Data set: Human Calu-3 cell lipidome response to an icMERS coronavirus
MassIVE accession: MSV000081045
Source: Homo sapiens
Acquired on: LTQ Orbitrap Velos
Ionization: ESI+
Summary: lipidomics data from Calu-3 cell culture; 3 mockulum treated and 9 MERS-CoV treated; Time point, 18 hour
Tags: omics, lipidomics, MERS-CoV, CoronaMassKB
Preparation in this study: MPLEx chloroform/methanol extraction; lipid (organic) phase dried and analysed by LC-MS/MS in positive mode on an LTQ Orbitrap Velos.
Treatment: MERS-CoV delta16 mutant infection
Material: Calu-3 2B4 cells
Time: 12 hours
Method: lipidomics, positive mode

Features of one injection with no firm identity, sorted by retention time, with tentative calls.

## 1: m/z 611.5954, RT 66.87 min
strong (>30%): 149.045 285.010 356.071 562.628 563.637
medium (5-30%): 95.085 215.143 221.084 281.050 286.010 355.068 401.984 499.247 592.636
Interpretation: Low-mass fragments fit 95.085 C7H11+. No formula scored well. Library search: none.

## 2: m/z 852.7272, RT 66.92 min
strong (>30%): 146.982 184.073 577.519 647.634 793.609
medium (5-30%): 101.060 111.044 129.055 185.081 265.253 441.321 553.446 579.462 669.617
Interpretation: Low-mass fragments fit 129.055 C6H9O3+, 111.044 C6H7O2+. No formula scored well. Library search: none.

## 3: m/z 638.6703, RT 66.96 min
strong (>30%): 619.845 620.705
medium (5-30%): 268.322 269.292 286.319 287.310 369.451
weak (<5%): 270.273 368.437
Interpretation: Ion formula C42H86NO2+; adduct and structure open. The selected precursor is its M+2 isotope peak.

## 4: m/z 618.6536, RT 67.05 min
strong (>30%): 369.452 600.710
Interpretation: Ion formula C42H84NO+; adduct and structure open. This scan alone may not settle the call.

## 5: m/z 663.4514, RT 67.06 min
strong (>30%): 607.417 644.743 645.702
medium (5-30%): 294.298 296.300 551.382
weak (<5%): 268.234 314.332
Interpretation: Ion formula C42H64O4P+; adduct and structure open. This scan alone may not settle the call. Some main peaks are unassigned, so the spectrum may be mixed.

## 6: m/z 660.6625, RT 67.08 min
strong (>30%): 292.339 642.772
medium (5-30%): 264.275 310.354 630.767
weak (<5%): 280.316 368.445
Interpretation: Best ion formula, uncertain: C44H86NO2+.

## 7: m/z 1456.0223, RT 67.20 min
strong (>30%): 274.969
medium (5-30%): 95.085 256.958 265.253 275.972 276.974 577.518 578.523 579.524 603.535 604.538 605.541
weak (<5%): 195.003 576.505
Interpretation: Best ion formula, uncertain: C81H149O17P2+. Another ion of the same compound would help confirm this. Some main peaks are unassigned, so the spectrum may be mixed.

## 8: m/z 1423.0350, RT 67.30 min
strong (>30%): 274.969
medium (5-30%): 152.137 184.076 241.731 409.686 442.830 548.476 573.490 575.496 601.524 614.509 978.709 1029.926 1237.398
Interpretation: Best ion formula, uncertain: C77H150NO17P2+. This scan alone may not settle the call. (p = 0.72).
Fragment ions: m/z 184.076 C12H10NO+

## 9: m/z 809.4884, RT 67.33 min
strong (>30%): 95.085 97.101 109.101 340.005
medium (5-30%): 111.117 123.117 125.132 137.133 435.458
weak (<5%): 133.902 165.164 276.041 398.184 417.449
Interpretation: Low-mass fragments fit 137.133 C10H17+, 125.132 C9H17+, 123.117 C9H15+, 111.117 C8H15+, 109.101 C8H13+, 97.101 C7H13+, 95.085 C7H11+. No formula scored well. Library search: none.

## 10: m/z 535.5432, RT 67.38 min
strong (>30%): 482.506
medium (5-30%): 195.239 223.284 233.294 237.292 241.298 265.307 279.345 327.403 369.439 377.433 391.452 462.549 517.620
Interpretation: Reads as inorganic or metal-containing ion. This scan alone may not settle the call. (p = 0.77)

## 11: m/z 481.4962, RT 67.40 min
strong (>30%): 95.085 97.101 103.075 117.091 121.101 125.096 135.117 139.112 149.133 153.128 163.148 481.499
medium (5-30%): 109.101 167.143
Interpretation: Best ion formula, uncertain: C32H65O2+. Likely class: Fatty Acyls. (p = 0.81).
Fragment ions: m/z 481.499 C32H65O2+ (precursor) | m/z 167.143 C11H19O+ | m/z 163.148 C12H19+ | m/z 153.128 C10H17O+ | m/z 149.133 C11H17+ | m/z 139.112 C9H15O+ | m/z 135.117 C10H15+ | m/z 125.096 C8H13O+ | m/z 121.101 C9H13+ | m/z 117.091 C6H13O2+ | m/z 109.101 C8H13+ | m/z 103.075 C5H11O2+ | m/z 97.101 C7H13+ | m/z 95.085 C7H11+

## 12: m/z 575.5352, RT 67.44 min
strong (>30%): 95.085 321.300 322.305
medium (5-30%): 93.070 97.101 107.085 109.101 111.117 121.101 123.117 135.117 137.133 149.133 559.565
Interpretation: Low-mass fragments fit 149.133 C11H17+, 137.133 C10H17+, 135.117 C10H15+, 123.117 C9H15+, 121.101 C9H13+, 111.117 C8H15+, 109.101 C8H13+, 107.085 C8H11+, 97.101 C7H13+, 95.085 C7H11+, 93.070 C7H9+. No formula scored well. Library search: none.

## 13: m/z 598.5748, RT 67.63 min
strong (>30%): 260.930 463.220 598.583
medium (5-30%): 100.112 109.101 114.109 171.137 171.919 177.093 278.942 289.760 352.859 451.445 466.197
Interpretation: Low-mass fragments fit 109.101 C8H13+, 100.112 C6H14N+. No formula scored well. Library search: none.

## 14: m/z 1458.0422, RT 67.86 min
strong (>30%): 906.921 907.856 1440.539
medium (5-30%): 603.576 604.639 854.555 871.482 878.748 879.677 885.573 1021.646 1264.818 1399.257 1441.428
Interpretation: Best ion formula, uncertain: C81H151O17P2+. Another ion of the same compound would help confirm this. Some main peaks are unassigned, so the spectrum may be mixed.

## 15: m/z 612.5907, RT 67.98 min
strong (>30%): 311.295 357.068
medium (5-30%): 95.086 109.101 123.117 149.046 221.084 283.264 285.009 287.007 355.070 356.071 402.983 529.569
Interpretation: Ion C38H78NO4+, likely [M+NH4]+ of C38H74O4; structure open.

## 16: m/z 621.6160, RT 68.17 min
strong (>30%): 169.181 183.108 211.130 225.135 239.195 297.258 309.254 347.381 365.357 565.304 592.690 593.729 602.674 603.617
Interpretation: No formula scored well. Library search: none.

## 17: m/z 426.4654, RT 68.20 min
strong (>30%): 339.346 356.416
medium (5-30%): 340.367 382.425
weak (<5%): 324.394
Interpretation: Ion formula C28H60NO+; adduct and structure open. This scan alone may not settle the call. Some main peaks are unassigned, so the spectrum may be mixed.

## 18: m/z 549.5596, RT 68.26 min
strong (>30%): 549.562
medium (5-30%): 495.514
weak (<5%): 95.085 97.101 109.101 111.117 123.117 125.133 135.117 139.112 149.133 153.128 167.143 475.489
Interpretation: Best ion formula, uncertain: C37H73O2+. (p = 0.78).
Fragment ions: m/z 549.562 C37H73O2+ (precursor) | m/z 495.514 C33H67O2+ (loss of C4H6) | m/z 475.489 C33H63O+ (loss of C4H10O) | m/z 167.143 C11H19O+ | m/z 153.128 C10H17O+ | m/z 149.133 C11H17+ | m/z 139.112 C9H15O+ | m/z 135.117 C10H15+ | m/z 125.133 C9H17+ | m/z 123.117 C9H15+ | m/z 111.117 C8H15+ | m/z 109.101 C8H13+ | m/z 97.101 C7H13+ | m/z 95.085 C7H11+

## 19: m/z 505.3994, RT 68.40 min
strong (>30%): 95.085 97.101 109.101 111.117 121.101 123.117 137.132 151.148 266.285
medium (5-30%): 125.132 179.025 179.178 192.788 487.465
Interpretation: Best ion formula, uncertain: C30H53N2O4+. This scan alone may not settle the call. (p = 0.65).
Fragment ions: m/z 266.285 C18H36N+ | m/z 151.148 C11H19+ | m/z 137.132 C10H17+ | m/z 125.132 C9H17+ | m/z 123.117 C9H15+ | m/z 121.101 C9H13+ | m/z 111.117 C8H15+ | m/z 109.101 C8H13+ | m/z 97.101 C7H13+ | m/z 95.085 C7H11+

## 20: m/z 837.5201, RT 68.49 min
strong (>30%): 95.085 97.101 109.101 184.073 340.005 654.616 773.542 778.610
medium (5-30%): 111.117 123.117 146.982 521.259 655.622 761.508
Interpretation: Low-mass fragments fit 123.117 C9H15+, 111.117 C8H15+, 109.101 C8H13+, 97.101 C7H13+, 95.085 C7H11+. No formula scored well. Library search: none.

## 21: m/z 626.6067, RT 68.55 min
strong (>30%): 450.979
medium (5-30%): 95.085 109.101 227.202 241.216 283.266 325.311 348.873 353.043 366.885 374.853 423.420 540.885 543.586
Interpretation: Ion formula C39H80NO4+; adduct and structure open. This scan alone may not settle the call.

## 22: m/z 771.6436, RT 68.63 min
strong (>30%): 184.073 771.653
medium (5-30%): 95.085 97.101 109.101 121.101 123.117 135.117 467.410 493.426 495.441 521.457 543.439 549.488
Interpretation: Low-mass fragments fit 135.117 C10H15+, 123.117 C9H15+, 121.101 C9H13+, 109.101 C8H13+, 97.101 C7H13+, 95.085 C7H11+. No formula scored well. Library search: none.

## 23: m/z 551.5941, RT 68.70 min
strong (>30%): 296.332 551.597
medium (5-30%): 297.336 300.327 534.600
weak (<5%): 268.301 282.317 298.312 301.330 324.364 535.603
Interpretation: Best ion formula, uncertain: C37H76NO+. The selected precursor is its M+1 isotope peak. (p = 0.68)

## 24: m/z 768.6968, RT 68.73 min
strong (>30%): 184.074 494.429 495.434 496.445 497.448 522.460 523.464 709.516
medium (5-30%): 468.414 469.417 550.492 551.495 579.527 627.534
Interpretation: No formula scored well. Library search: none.

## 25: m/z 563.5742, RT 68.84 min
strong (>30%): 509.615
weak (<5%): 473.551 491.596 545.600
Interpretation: Reads as inorganic or metal-containing ion. This scan alone may not settle the call. (p = 0.78)

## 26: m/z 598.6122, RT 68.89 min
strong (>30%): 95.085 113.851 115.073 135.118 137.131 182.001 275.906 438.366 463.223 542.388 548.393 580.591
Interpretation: Best ion formula, uncertain: C38H80NO3+. This scan alone may not settle the call.

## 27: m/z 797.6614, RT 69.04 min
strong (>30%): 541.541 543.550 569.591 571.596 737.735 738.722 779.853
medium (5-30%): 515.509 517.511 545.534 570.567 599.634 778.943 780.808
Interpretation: Ion formula C49H90NaO6+; adduct and structure open. This scan alone may not settle the call.

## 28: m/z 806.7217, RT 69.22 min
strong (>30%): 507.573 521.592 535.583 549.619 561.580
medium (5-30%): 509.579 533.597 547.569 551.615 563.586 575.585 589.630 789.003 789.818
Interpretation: Best ion formula, uncertain: C50H96NO6+. This scan alone may not settle the call. (p = 0.72).
Fragment ions: m/z 589.630 C41H81O+ | m/z 551.615 C38H79O+ | m/z 535.583 C37H75O+

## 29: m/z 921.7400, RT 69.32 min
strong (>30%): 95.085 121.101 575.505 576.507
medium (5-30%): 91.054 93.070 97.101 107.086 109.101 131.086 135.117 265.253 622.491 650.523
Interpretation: Low-mass fragments fit 135.117 C10H15+, 131.086 C10H11+, 121.101 C9H13+, 109.101 C8H13+, 107.086 C8H11+, 97.101 C7H13+, 95.085 C7H11+, 93.070 C7H9+, 91.054 C7H7+. Often a marker: 91.054 (benzyl or tropylium); isomers are possible. No formula scored well. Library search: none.
